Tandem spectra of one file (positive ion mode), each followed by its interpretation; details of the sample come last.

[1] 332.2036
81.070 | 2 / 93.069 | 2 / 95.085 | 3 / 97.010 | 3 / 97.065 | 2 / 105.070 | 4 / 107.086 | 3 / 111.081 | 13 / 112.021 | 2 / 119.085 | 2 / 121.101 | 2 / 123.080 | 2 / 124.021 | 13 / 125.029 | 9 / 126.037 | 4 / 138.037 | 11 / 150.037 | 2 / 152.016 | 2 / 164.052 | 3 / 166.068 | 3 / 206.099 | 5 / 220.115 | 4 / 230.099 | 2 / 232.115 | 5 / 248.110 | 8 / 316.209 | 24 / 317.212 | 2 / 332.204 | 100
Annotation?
Tentative composition C20H30NOS+. Elutes at 13.4 min.
Peaks: 81.070: C6H9+; 93.069: C7H9+; 95.085: C7H11+; 97.010: C5H5S+; 97.065: C6H9O+; 105.070: C8H9+; 107.086: C8H11+; 111.081: C7H11O+; 112.021: C5H6NS+; 119.085: C9H11+; 121.101: C9H13+; 123.080: C8H11O+; 124.021: C6H6NS+; 125.029: C6H7NS+•; 126.037: C6H8NS+; 138.037: C7H8NS+ loss of C13H22O; 150.037: C8H8NS+ loss of C12H22O; 152.016: C7H6NOS+ loss of C13H24; 164.052: C9H10NS+ loss of C11H20O; 166.068: C9H12NS+ loss of C11H18O; 206.099: C12H16NS+ loss of C8H14O; 220.115: C13H18NS+ loss of C7H12O; 230.099: C14H16NS+ loss of C6H14O; 232.115: C14H18NS+ loss of C6H12O; 248.110: C14H18NOS+ loss of C6H12; 332.204: precursor

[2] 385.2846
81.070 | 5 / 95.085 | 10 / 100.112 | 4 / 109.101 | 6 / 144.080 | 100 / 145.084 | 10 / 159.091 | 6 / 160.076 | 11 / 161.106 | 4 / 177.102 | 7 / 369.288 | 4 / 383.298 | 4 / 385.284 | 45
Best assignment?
Ion C24H37N2O2+, likely [M+H]+ of C24H36N2O2; structure open. Class: Indoles and derivatives. Elutes at 13.4 min.
Peaks: 81.070: C6H9+; 95.085: C7H11+; 109.101: C8H13+; 144.080: C10H10N+; 159.091: C10H11N2+; 160.076: C10H10NO+; 161.106: C10H13N2+; 177.102: C10H13N2O+; 385.284: precursor

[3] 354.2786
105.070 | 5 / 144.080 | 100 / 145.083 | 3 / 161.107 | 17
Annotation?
Formula candidates: C24H36NO+ (73% of fragment height). If right, neutral C24H35NO, [M+H]+. If C24H36NO+: fragments: 144.080 C10H10N+, 105.070 C8H9+. Elutes at 13.4 min.

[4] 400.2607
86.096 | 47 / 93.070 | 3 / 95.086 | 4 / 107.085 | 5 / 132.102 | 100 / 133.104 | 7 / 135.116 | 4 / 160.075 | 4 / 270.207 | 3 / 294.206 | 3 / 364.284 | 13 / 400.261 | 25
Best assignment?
Tentative composition C26H35NNaO+. Another ion of the same compound would help confirm this. Much of the strong signal is not assigned to this ion. Elutes at 13.5 min.

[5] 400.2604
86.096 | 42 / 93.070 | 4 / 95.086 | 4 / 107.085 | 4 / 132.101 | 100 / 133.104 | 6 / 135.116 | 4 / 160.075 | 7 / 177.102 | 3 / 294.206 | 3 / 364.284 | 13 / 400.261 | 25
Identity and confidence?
Tentative composition C26H35NNaO+. Another ion of the same compound would help confirm this. Much of the strong signal is not assigned to this ion. Elutes at 13.5 min.

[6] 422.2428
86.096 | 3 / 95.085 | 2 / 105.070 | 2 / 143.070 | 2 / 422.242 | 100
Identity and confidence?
Tentative composition C25H32N3O3+. Elutes at 13.5 min.
Peaks: 86.096: C5H12N+; 95.085: C7H11+; 105.070: C8H9+; 143.070: C7H11O3+; 422.242: precursor

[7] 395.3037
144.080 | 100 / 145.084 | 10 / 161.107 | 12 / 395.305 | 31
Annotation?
Ion C26H39N2O+, likely [M+H]+ of C26H38N2O; structure open. Elutes at 13.5 min.
Peaks: 144.080: C10H10N+; 161.107: C10H13N2+; 395.305: precursor

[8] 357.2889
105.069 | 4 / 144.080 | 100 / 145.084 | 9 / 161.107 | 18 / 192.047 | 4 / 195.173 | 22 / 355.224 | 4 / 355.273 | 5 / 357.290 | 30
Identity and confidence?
[M+H]+ of C23H36N2O; a weak lead is tryptamine-C13:0, CCCCCCCCCCCCC(=O)NCCc1c[nH]c2ccccc12 or something close to it. Elutes at 13.5 min.
Ranked candidates for C23H36N2O [M+H]+: 0.51 tryptamine-C13:0, CCCCCCCCCCCCC(=O)NCCc1c[nH]c2ccccc12; 0.49 not listed
Peaks: 144.080: C10H10N+; 161.107: C10H13N2+ loss of C13H24O; 195.173: C13H23O+ loss of C10H14N2; 357.290: precursor

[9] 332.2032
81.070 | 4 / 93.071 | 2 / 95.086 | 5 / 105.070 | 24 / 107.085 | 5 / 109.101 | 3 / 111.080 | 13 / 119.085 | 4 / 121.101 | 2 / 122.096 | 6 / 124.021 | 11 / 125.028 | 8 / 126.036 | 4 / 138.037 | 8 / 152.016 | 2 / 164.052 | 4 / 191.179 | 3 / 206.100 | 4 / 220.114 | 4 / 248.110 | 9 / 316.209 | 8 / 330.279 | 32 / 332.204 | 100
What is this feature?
By mass alone: 122.096 C8H12N+, 121.101 C9H13+, 119.085 C9H11+, 111.080 C7H11O+, 109.101 C8H13+, 107.085 C8H11+, 105.070 C8H9+, 95.086 C7H11+, 81.070 C6H9+. Elutes at 13.5 min.

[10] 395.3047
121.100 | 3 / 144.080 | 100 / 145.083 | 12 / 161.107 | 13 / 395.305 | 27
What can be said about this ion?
Ion C26H39N2O+, likely [M+H]+ of C26H38N2O; structure open. Elutes at 13.5 min.
Peaks: 144.080: C10H10N+; 161.107: C10H13N2+; 395.305: precursor

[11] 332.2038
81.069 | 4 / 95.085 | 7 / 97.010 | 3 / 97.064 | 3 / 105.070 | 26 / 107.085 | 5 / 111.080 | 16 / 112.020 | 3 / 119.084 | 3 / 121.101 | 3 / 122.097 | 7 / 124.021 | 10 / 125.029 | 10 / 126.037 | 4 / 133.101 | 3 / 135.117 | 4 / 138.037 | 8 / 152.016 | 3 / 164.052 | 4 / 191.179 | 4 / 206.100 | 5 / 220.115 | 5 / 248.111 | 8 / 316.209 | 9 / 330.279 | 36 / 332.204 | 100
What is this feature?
By mass alone: 135.117 C10H15+, 133.101 C10H13+, 122.097 C8H12N+, 121.101 C9H13+, 119.084 C9H11+, 107.085 C8H11+, 105.070 C8H9+, 95.085 C7H11+, 81.069 C6H9+. Elutes at 13.6 min.

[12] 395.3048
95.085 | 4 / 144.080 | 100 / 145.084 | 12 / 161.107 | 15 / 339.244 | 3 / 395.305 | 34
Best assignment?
Ion C26H39N2O+, likely [M+H]+ of C26H38N2O; structure open. Elutes at 13.6 min.
Peaks: 144.080: C10H10N+; 161.107: C10H13N2+; 395.305: precursor

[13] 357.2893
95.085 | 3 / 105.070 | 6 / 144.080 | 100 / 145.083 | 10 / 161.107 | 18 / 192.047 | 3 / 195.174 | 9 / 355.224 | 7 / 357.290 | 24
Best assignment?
[M+H]+ of C23H36N2O; a weak lead is tryptamine-C13:0, CCCCCCCCCCCCC(=O)NCCc1c[nH]c2ccccc12 or something close to it. Class: Indoles and derivatives. Elutes at 13.6 min.
Ranked candidates for C23H36N2O [M+H]+: 0.51 tryptamine-C13:0, CCCCCCCCCCCCC(=O)NCCc1c[nH]c2ccccc12; 0.49 not listed
Peaks: 105.070: C8H9+; 144.080: C10H10N+; 161.107: C10H13N2+ loss of C13H24O; 195.174: C13H23O+ loss of C10H14N2; 357.290: precursor

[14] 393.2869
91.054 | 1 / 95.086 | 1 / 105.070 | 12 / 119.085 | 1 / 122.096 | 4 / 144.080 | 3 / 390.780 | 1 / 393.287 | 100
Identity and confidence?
Likely tryptamine-C14:0, CCCCCCCCCCCCCC(=O)NCCc1c[nH]c2ccccc12 or a close isomer (C24H38N2O, [M+Na]+). Class: Indoles and derivatives. Another ion of the same compound would help confirm this. Elutes at 13.7 min.
Peaks: 91.054: C7H7+; 95.086: C7H11+; 105.070: C8H9+; 119.085: C9H11+; 122.096: C8H12N+; 144.080: C10H10N+; 393.287: precursor

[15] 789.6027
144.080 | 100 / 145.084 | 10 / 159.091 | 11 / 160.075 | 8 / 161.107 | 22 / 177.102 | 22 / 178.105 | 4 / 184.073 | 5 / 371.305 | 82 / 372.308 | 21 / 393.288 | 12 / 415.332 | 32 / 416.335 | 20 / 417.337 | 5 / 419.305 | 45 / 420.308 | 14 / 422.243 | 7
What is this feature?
By mass alone: 161.107 C10H13N2+, 159.091 C10H11N2+, 144.080 C10H10N+. Elutes at 13.7 min.

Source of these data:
Organism or sample type: Callyspongia (sponge)
Preparation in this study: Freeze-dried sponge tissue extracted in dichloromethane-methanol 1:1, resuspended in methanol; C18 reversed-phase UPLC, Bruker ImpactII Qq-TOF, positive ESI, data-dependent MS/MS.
Sample metadata: material: frozen sponge tissue; method: C18 reversed phase, positive ESI, Bruker ImpactII Qq-TOF; setting: Solomon Islands; extract: dichloromethane-methanol (1:1)
Study: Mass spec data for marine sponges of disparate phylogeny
Tags: Marine sponge, Natural products
